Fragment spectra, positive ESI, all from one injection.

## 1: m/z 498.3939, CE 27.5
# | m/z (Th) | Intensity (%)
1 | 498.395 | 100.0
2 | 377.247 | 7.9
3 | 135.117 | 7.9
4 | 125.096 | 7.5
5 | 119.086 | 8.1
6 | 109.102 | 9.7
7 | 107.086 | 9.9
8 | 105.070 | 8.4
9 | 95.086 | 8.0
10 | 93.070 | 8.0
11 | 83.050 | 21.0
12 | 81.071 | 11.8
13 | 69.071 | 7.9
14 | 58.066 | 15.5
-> Likely formula C32H51NO3 ([M+H]+, ion C32H52NO3+). (p = 0.80).
Peak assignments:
- 498.395 precursor
- 135.117 C10H15+
- 125.096 C8H13O+
- 119.086 C9H11+
- 109.102 C8H13+
- 107.086 C8H11+
- 105.070 C8H9+
- 95.086 C7H11+
- 93.070 C7H9+
- 83.050 C5H7O+
- 81.071 C6H9+
- 69.071 C5H9+
- 58.066 C3H8N+

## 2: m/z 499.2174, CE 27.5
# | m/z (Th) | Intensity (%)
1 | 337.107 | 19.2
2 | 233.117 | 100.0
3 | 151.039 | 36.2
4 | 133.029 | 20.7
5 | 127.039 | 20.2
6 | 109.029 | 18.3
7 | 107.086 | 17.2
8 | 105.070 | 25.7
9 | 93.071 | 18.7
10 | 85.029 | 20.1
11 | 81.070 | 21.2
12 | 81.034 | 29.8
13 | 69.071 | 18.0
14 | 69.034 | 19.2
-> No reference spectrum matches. Formula: undetermined. By mass alone: 127.039 C6H7O3+, 109.029 C6H5O2+, 107.086 C8H11+, 105.070 C8H9+, 81.070 C6H9+.

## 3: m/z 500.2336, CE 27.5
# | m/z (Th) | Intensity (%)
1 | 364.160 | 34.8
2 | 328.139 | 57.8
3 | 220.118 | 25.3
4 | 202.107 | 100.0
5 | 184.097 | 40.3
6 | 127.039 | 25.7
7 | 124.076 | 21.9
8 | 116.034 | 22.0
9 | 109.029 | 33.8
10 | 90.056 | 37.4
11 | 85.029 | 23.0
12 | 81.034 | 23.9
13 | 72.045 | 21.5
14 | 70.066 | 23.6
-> Likely formula C20H37NO13 ([M+H]+, ion C20H38NO13+). (p = 0.84).
Peak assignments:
- 364.160 C15H26NO9+
- 220.118 C9H18NO5+
- 202.107 C9H16NO4+
- 184.097 C9H14NO3+
- 127.039 C6H7O3+
- 124.076 C7H10NO+
- 116.034 C4H6NO3+
- 109.029 C6H5O2+
- 90.056 C3H8NO2+
- 85.029 C4H5O2+
- 81.034 C5H5O+
- 72.045 C3H6NO+
- 70.066 C4H8N+

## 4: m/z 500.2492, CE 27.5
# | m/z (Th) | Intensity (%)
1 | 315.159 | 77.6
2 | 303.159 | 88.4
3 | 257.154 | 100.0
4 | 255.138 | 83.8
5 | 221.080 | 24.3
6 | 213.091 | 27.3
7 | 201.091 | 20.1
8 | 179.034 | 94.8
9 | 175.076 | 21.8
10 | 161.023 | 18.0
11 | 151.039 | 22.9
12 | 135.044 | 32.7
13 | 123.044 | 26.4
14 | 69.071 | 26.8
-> Likely formula C24H34O10 ([M+NH4]+, ion C24H38NO10+). (p = 0.77).
Peak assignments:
- 303.159 C18H23O4+
- 257.154 C17H21O2+
- 255.138 C17H19O2+
- 221.080 C12H13O4+
- 213.091 C14H13O2+
- 201.091 C13H13O2+
- 179.034 C9H7O4+
- 175.076 C11H11O2+
- 161.023 C9H5O3+
- 151.039 C8H7O3+
- 135.044 C8H7O2+
- 123.044 C7H7O2+
- 69.071 C5H9+

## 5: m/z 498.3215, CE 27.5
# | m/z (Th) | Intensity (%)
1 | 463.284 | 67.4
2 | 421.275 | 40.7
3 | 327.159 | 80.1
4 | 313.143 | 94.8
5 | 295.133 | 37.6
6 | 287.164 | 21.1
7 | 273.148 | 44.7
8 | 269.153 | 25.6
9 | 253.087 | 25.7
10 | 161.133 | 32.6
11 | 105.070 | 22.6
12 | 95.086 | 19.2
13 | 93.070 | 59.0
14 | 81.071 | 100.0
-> Best ion formula, uncertain: C30H44NO5+. (p = 0.59).
Peak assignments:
- 463.284 C30H39O4+
- 421.275 C28H37O3+
- 327.159 C20H23O4+
- 313.143 C19H21O4+
- 295.133 C19H19O3+
- 287.164 C18H23O3+
- 273.148 C17H21O3+
- 269.153 C18H21O2+
- 253.087 C16H13O3+
- 161.133 C12H17+
- 105.070 C8H9+
- 95.086 C7H11+
- 93.070 C7H9+
- 81.071 C6H9+

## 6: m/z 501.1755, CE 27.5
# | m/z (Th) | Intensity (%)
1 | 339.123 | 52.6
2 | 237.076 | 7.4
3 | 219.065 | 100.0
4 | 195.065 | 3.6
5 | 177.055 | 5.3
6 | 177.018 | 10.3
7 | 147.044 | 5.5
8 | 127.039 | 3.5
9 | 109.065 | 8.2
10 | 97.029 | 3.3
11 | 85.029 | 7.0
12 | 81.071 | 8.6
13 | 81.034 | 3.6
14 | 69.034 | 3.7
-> Likely formula C26H28O10 ([M+H]+, ion C26H29O10+). (p = 0.83).
Peak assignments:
- 339.123 C20H19O5+
- 237.076 C12H13O5+
- 219.065 C12H11O4+
- 177.055 C10H9O3+
- 177.018 C9H5O4+
- 147.044 C9H7O2+
- 109.065 C7H9O+
- 85.029 C4H5O2+
- 81.071 C6H9+

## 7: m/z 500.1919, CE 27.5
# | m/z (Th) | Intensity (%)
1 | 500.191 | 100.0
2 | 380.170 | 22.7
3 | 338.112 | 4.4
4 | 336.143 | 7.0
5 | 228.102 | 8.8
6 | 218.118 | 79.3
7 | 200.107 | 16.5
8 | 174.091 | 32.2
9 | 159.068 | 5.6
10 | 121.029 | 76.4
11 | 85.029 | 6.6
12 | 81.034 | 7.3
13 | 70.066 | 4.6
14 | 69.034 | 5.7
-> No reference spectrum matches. Ranked ion formulas (unconfirmed): C23H32N3NaO6P+ (89% of fragment height).

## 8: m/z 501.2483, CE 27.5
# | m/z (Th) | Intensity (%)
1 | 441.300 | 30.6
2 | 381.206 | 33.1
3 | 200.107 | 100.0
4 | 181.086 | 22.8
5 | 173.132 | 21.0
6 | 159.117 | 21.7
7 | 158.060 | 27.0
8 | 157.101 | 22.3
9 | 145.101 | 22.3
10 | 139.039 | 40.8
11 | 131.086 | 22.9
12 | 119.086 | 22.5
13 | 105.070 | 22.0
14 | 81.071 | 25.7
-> Best ion formula, uncertain: C28H37O8+. (p = 0.59).
Peak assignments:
- 381.206 C24H29O4+
- 181.086 C10H13O3+
- 173.132 C13H17+
- 159.117 C12H15+
- 157.101 C12H13+
- 145.101 C11H13+
- 139.039 C7H7O3+
- 131.086 C10H11+
- 119.086 C9H11+
- 105.070 C8H9+
- 81.071 C6H9+

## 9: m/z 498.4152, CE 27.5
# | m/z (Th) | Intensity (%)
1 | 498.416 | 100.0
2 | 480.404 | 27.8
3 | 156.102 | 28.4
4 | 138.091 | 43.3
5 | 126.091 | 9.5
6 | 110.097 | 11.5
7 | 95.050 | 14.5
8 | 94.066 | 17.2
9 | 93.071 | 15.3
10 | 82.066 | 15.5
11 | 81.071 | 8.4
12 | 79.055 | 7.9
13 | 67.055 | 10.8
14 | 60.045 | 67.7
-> Best ion formula, uncertain: C29H56NO5+. (p = 0.79).
Peak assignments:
- 498.416 precursor
- 480.404 C29H54NO4+
- 156.102 C8H14NO2+
- 138.091 C8H12NO+
- 126.091 C7H12NO+
- 110.097 C7H12N+
- 95.050 C6H7O+
- 94.066 C6H8N+
- 93.071 C7H9+
- 82.066 C5H8N+
- 81.071 C6H9+
- 79.055 C6H7+
- 67.055 C5H7+
- 60.045 C2H6NO+

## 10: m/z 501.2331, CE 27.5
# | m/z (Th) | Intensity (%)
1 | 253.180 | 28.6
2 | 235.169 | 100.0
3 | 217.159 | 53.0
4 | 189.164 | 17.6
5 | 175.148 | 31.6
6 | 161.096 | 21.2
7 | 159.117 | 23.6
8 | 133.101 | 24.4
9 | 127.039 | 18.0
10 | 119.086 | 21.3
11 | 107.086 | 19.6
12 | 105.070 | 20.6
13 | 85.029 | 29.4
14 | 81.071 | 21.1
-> Best ion formula, uncertain: C24H37O11+. (p = 0.86).
Peak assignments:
- 253.180 C15H25O3+
- 235.169 C15H23O2+
- 217.159 C15H21O+
- 189.164 C14H21+
- 175.148 C13H19+
- 161.096 C11H13O+
- 159.117 C12H15+
- 133.101 C10H13+
- 127.039 C6H7O3+
- 119.086 C9H11+
- 107.086 C8H11+
- 105.070 C8H9+
- 85.029 C4H5O2+
- 81.071 C6H9+

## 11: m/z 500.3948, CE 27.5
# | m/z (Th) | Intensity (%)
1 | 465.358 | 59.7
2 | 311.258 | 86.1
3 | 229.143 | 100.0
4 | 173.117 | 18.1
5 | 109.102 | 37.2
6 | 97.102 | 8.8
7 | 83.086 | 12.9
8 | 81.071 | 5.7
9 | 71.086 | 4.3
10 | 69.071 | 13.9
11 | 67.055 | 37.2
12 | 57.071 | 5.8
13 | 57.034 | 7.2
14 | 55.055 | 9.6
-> Likely formula C28H50O6 ([M+NH4]+, ion C28H54NO6+). Likely class: Glycerolipids. (p = 0.97).
Peak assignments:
- 465.358 C28H49O5+
- 311.258 C19H35O3+
- 229.143 C12H21O4+
- 173.117 C9H17O3+
- 109.102 C8H13+
- 97.102 C7H13+
- 83.086 C6H11+
- 81.071 C6H9+
- 71.086 C5H11+
- 69.071 C5H9+
- 67.055 C5H7+
- 57.071 C4H9+
- 57.034 C3H5O+
- 55.055 C4H7+

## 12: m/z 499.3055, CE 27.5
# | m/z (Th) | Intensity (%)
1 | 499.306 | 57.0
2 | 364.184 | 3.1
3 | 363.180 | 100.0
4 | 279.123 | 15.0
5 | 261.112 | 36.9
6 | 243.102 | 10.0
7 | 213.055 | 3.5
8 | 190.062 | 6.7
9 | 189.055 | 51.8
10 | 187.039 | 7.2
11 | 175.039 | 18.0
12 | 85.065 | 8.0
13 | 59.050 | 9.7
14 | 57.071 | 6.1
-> Best ion formula, uncertain: C30H43O6+. (p = 0.86).
Peak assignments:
- 499.306 precursor
- 363.180 C20H27O6+
- 279.123 C15H19O5+
- 261.112 C15H17O4+
- 243.102 C15H15O3+
- 189.055 C11H9O3+
- 187.039 C11H7O3+
- 175.039 C10H7O3+
- 85.065 C5H9O+
- 59.050 C3H7O+
- 57.071 C4H9+

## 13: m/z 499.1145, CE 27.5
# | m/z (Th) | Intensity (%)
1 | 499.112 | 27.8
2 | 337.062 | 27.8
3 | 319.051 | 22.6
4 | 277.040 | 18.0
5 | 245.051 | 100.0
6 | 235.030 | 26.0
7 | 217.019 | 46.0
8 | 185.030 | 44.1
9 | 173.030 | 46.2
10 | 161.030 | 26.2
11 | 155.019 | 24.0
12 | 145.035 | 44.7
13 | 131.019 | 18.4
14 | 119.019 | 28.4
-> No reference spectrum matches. Ranked ion formulas (unconfirmed): C22H24N2NaO8S+ (91% of fragment height). Mass differences fit C6H10O5 to 337.062, C6H12O6 to 319.051.

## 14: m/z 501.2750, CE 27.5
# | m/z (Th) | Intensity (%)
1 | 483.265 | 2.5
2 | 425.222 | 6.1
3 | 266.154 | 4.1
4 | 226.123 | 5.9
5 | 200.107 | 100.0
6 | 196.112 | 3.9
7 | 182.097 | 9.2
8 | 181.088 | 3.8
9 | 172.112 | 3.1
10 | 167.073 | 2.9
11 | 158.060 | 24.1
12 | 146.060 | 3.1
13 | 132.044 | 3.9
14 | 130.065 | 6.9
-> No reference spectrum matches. Ranked ion formulas (unconfirmed): C31H37N2O4+ (97% of fragment height). The first would be C31H36N2O4 as [M+H]+. Under C31H37N2O4+: fragments: 425.222 C28H29N2O2+, 266.154 C18H20NO+, 226.123 C15H16NO+, 200.107 C13H14NO+, 182.097 C13H12N+, 158.060 C10H8NO+, 130.065 C9H8N+.

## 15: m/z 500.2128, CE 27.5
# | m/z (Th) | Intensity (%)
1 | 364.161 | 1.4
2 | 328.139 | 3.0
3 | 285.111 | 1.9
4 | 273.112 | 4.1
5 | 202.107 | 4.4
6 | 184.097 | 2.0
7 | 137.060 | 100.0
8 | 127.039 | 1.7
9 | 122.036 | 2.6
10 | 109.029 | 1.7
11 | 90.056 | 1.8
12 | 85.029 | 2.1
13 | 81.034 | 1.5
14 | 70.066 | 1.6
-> [M+NH4]+ of C23H30O11; a weak lead is COc1cc(C(CO)C(O)c2ccc(OC3OC(CO)C(O)C(O)C3O)c(OC)c2)ccc1O or something close to it. (p = 0.50).
Peak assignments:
- 273.112 C16H17O4+
- 202.107 C9H16NO4+
- 137.060 C8H9O2+
Structure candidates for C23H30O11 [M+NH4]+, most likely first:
- Hovetrichoside A, COc1cc(C(CO)C(OC2OC(CO)C(O)C(O)C2O)c2ccc(O)c(OC)c2)ccc1O (0.12)
- COc1cc(C(CO)C(O)c2ccc(OC3OC(CO)C(O)C(O)C3O)c(OC)c2)ccc1O (0.11)
- none of these (0.77)

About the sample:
Study organism: Citrus trifoliata
Acquired on: Q Exactive
Project: Reference metabolome of Citrus trifoliata, several tissues, redundant spectra removed
